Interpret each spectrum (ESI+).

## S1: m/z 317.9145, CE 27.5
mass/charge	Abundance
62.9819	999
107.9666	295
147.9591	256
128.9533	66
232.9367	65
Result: Likely inorganic or metal-containing ion. Confidence 0.65.

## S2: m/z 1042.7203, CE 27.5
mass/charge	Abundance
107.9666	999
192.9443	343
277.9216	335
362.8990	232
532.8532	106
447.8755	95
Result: Probably not a sample metabolite as such: salt cluster ion, N12O36Na13+. Confidence 0.55.

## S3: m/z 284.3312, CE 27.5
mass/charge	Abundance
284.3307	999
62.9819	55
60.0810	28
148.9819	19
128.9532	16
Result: Ion formula probably C19H42N+.

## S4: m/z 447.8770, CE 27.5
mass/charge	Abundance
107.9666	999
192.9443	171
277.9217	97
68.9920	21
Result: Probably not a sample metabolite as such: salt cluster ion, N5O15Na6+. Confidence 0.84.

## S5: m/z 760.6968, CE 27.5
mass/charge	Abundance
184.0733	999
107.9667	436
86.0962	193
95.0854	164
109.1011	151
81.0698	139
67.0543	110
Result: Low-mass fragments fit 109.1011 C8H13+, 95.0854 C7H11+, 86.0962 C5H12N+, 81.0698 C6H9+, 67.0543 C5H7+. Formula: undetermined. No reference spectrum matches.

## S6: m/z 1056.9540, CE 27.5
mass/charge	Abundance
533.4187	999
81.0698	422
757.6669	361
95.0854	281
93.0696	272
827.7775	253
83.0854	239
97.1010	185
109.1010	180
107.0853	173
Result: Low-mass fragments fit 109.1010 C8H13+, 107.0853 C8H11+, 97.1010 C7H13+, 95.0854 C7H11+, 93.0696 C7H9+, 83.0854 C6H11+, 81.0698 C6H9+. Formula: undetermined. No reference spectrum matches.

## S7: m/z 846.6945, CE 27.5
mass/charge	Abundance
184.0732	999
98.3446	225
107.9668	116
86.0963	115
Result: C48H97NO8P+; most likely C48H96NO8P as [M+H]+. No structure assigned. Confidence 0.95.
Peak assignments: 86.0963 C5H12N+

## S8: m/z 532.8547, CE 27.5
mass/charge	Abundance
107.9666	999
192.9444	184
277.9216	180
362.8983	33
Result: Likely inorganic or metal-containing ion. Confidence 0.80.
